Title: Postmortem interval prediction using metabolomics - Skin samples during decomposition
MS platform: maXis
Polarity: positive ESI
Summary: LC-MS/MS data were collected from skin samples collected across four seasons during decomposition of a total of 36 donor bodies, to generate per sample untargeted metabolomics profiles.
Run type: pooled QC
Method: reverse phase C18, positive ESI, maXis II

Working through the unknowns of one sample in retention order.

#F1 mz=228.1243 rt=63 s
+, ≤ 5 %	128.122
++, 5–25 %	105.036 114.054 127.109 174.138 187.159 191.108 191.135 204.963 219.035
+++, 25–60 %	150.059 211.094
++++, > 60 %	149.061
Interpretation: Ion formula probably C11H18NO4+. A better scan would help confirm this. Some main peaks are unassigned, so the spectrum may be mixed.

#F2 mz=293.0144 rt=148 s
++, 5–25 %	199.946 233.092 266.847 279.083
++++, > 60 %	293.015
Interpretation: Composition C9H10N4NaO2S2+; not identified further. Another ion of the same compound would help confirm this.

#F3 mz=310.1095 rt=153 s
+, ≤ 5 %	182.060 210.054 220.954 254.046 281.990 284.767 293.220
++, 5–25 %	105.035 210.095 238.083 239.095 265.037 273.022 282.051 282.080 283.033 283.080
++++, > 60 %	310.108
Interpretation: Mass differences fit C2H4 to 282.080, C4H8 to 254.046.

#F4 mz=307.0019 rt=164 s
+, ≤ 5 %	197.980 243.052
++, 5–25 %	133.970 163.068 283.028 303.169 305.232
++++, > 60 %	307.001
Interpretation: Composition C10H9ClN4NaO2S+; not identified further. Another ion of the same compound would help confirm this.

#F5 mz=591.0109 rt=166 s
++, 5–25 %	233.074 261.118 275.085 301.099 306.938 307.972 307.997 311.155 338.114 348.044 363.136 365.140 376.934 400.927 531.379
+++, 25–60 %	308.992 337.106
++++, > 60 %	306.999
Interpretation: Ion formula probably C20H18Cl2N8NaO4S2+. A better scan would help confirm this. Estimated probability 0.87.

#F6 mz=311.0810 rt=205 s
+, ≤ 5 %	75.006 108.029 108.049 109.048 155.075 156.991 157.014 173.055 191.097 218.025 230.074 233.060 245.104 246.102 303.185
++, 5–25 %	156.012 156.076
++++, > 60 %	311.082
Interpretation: [M+H]+ of C12H14N4O4S; probably Sulfadimethoxine, COc1cc(NS(=O)(=O)c2ccc(N)cc2)nc(OC)n1 or a near isomer. A better scan would help confirm this. Estimated probability 0.71.
Chance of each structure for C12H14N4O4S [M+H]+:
0.24 Sulfadimethoxine, COc1cc(NS(=O)(=O)c2ccc(N)cc2)nc(OC)n1
0.09 Sulfadoxine, COc1ncnc(NS(=O)(=O)c2ccc(N)cc2)c1OC
0.04 sulphamoprine, COc1cc(OC)nc(NS(=O)(=O)c2ccc(N)cc2)n1
0.63 none of these

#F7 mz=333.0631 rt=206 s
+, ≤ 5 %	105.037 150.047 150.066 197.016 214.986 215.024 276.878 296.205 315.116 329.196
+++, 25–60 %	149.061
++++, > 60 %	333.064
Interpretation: [M+Na]+ of C12H14N4O4S; probably Sulfadimethoxine, COc1cc(NS(=O)(=O)c2ccc(N)cc2)nc(OC)n1 or a near isomer. Another ion of the same compound would help confirm this. Estimated probability 0.70.

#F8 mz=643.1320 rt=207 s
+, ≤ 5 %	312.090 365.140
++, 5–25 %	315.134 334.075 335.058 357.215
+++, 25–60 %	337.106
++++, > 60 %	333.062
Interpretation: Composition C24H28N8NaO8S2+; not identified further. A better scan would help confirm this. Estimated probability 0.95.

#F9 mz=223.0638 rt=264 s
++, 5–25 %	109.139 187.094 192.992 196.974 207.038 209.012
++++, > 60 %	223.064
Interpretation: Reads as siloxane background ion. A better scan would help confirm this. Estimated probability 0.93.

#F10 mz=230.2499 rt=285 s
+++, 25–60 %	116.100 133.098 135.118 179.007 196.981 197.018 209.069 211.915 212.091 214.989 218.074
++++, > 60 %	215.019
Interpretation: Ion formula probably C14H32NO+. A better scan would help confirm this.

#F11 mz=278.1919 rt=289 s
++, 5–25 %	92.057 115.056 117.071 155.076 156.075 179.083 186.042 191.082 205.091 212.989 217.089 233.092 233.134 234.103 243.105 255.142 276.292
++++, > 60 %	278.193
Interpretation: Ion formula probably C20H24N+. A better scan would help confirm this.

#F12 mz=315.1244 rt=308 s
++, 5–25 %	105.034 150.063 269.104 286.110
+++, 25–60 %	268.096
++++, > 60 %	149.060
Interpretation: [M+H]+ of C18H18O5; best candidate, uncertain: Diethylene glycol dibenzoate, O=C(OCCOCCOC(=O)c1ccccc1)c1ccccc1. Estimated probability 0.64.
Chance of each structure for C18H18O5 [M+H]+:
0.64 Diethylene glycol dibenzoate, O=C(OCCOCCOC(=O)c1ccccc1)c1ccccc1
0.36 none of these

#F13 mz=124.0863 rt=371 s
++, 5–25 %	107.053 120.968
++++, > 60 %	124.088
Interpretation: Composition C6H10N3+; not identified further. A better scan would help confirm this.

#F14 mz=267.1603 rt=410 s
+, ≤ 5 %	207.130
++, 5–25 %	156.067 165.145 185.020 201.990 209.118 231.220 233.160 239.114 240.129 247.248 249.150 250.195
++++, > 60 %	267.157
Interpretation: Ion formula probably C15H23O4+. A better scan would help confirm this.

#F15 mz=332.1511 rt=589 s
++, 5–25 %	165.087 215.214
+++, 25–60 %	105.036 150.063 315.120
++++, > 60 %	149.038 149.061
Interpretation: [M+NH4]+ of C18H18O5, probably Diethylene glycol dibenzoate, O=C(OCCOCCOC(=O)c1ccccc1)c1ccccc1. Estimated probability 0.81.
Chance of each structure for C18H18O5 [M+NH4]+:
0.81 Diethylene glycol dibenzoate, O=C(OCCOCCOC(=O)c1ccccc1)c1ccccc1
0.19 none of these
